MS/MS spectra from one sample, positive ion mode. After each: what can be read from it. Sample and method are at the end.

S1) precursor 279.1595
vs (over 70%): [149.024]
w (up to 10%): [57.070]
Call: Tentatively Dibutyl phthalate, CCCCOC(=O)c1ccccc1C(=O)OCCCC or a related isomer (C16H22O4, [M+H]+).
Structure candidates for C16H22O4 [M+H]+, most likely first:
- 41% Dibutyl phthalate, CCCCOC(=O)c1ccccc1C(=O)OCCCC
- 6% Butyl isobutyl phthalate, CCCCOC(=O)c1ccccc1C(=O)OCC(C)C
- 6% Octyl hydrogen phthalate, CCCCCCCCOC(=O)c1ccccc1C(=O)O
- 4% Diisobutyl phthalate, CC(C)COC(=O)c1ccccc1C(=O)OCC(C)C
- 43% other
Assigned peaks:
- 57.070 = C4H9+
- 149.024 = C8H5O3+

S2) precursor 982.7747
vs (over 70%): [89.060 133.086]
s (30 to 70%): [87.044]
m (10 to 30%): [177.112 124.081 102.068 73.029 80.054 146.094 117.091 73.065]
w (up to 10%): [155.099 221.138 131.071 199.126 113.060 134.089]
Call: Fragments with one fitting formula: 133.086 C6H13O3+, 131.071 C6H11O3+, 113.060 C6H9O2+, 89.060 C4H9O2+, 87.044 C4H7O2+, 73.065 C4H9O+, 73.029 C3H5O2+. Possible markers: 133.086 (polyethylene glycol unit), 89.060 (polyethylene glycol unit). No formula scored well. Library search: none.

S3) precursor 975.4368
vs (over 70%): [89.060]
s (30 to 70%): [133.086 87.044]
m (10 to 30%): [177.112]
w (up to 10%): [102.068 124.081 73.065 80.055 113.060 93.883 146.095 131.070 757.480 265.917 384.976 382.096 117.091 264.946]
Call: Fragments with one fitting formula: 133.086 C6H13O3+, 131.070 C6H11O3+, 113.060 C6H9O2+, 89.060 C4H9O2+, 87.044 C4H7O2+, 73.065 C4H9O+. Possible markers: 133.086 (polyethylene glycol unit), 89.060 (polyethylene glycol unit). No formula scored well. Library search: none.

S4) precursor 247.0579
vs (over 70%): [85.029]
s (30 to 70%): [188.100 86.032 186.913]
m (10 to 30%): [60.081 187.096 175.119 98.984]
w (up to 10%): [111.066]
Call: Fragments with one fitting formula: 111.066 C4H7N4+, 85.029 C4H5O2+, 60.081 C3H10N+. Possible markers: 85.029 (the acylcarnitine marker). No formula scored well. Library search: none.

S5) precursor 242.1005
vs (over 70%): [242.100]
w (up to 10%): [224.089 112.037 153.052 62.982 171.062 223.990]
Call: Likely pantothenic acid, CC(C)(CO)C(O)C(=O)NCCC(=O)O (C9H17NO5, [M+Na]+).
Structure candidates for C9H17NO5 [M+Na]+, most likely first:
- 85% pantothenic acid, CC(C)(CO)C(O)C(=O)NCCC(=O)O
- 15% other
Assigned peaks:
- 112.037 = C3H7NNaO2+
- 153.052 = C6H10NaO3+
- 171.062 = C6H12NaO4+
- 224.089 = C9H15NNaO4+
- 242.100 = C9H17NNaO5+ (precursor)

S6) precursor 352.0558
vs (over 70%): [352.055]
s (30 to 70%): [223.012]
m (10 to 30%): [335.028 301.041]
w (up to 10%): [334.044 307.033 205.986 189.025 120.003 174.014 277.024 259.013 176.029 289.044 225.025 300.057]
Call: Neutral losses: NH3 to 335.028, H2O to 334.044, C5H7NO3 to 223.012. Tentative formulas, best first: C12H19ClN3O3S2+ (100% of fragment height). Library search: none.

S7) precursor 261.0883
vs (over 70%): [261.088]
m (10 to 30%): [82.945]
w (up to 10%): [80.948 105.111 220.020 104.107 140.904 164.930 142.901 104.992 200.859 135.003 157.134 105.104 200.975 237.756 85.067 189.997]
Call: Tentative composition C8H18N2NaO4S+. The call may need more than this one scan.

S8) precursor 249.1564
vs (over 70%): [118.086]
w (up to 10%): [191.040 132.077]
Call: Tentative composition C9H21N4O4+.
Assigned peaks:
- 118.086 = C5H12NO2+
- 132.077 = C4H10N3O2+

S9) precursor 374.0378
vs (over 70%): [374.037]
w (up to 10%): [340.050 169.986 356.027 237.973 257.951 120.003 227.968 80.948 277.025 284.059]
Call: Neutral losses: H2O to 356.027, H2S to 340.050. No formula scored well. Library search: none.

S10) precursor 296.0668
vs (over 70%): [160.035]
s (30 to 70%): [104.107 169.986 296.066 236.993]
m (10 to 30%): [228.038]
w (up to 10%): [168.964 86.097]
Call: Composition C8H20KNO6P+; not identified further. Another ion of the same compound would help confirm this.

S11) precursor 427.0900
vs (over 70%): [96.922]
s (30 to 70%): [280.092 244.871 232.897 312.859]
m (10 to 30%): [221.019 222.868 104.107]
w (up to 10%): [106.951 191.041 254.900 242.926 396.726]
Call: Likely inorganic or metal-containing ion.

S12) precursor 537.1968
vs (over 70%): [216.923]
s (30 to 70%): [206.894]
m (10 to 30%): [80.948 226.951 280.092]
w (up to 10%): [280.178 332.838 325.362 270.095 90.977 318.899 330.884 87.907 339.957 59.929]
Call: Composition C16H40N2NaO12P2+; not identified further. Another ion of the same compound would help confirm this. Some main peaks are unassigned, so the spectrum may be mixed.

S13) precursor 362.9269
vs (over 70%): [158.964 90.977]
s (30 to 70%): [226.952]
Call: Likely salt cluster ion: C5H5O10Na6+.

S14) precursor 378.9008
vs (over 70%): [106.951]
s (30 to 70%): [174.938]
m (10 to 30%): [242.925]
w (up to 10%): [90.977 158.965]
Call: Likely inorganic or metal-containing ion.

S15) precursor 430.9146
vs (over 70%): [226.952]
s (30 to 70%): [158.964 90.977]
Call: Likely inorganic or metal-containing ion.

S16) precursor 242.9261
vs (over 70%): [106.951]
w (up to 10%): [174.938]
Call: Likely inorganic or metal-containing ion.

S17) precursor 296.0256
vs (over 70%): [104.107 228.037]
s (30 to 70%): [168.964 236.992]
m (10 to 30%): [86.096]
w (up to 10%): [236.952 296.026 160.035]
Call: Fragments with one fitting formula: 86.096 C5H12N+. No formula scored well. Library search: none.

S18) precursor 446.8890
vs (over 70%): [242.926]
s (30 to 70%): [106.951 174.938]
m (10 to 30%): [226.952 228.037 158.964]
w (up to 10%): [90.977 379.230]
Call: Likely inorganic or metal-containing ion.

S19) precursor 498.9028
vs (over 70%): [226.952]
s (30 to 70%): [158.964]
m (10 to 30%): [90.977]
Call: Likely inorganic or metal-containing ion.

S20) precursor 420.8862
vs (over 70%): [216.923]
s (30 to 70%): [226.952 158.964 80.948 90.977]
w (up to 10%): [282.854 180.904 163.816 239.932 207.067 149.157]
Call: Likely inorganic or metal-containing ion.

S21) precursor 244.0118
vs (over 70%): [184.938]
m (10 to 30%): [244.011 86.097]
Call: Likely inorganic or metal-containing ion.

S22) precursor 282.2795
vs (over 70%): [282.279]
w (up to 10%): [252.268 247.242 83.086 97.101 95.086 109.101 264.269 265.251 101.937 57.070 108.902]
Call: Likely the lipid SPB 18:1;O2 (C18H37NO2, [M+H-H2O]+).
Assigned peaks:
- 57.070 = C4H9+
- 83.086 = C6H11+
- 95.086 = C7H11+
- 97.101 = C7H13+
- 109.101 = C8H13+
- 247.242 = C18H31+
- 252.268 = C17H34N+
- 264.269 = C18H34N+
- 282.279 = C18H36NO+ (precursor)

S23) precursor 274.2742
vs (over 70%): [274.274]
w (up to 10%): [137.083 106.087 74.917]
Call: Composition C16H36NO2+; not identified further.

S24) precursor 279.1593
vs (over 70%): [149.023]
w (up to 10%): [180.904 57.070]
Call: Tentatively Dibutyl phthalate, CCCCOC(=O)c1ccccc1C(=O)OCCCC or a related isomer (C16H22O4, [M+H]+).
Structure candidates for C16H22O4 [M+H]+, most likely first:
- 67% Dibutyl phthalate, CCCCOC(=O)c1ccccc1C(=O)OCCCC
- 9% Diisobutyl phthalate, CC(C)COC(=O)c1ccccc1C(=O)OCC(C)C
- 24% other
Assigned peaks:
- 57.070 = C4H9+
- 149.023 = C8H5O3+

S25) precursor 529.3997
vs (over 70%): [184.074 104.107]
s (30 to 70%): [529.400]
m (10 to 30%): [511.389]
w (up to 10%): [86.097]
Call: Neutral losses: H2O to 511.389. Tentative formulas, best first: C32H53N2O4+ (92% of fragment height). If right, neutral C32H52N2O4, [M+H]+. If C32H53N2O4+: peaks explained: 511.389 C32H51N2O3+, 104.107 C5H14NO+, 86.097 C5H12N+. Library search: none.

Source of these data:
Organism or sample type: Homo sapiens
Mass spectrometer: Thermo Q Exactive Orbitrap
Preparation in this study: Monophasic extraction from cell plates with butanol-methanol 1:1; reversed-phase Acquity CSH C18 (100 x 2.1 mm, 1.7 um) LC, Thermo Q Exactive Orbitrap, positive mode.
Genotype: THEM6 knockout 2 (CRISPR)
Material: prostate cancer cells
Strain: 22Rv1
Extract: butanol-methanol 1:1
Sample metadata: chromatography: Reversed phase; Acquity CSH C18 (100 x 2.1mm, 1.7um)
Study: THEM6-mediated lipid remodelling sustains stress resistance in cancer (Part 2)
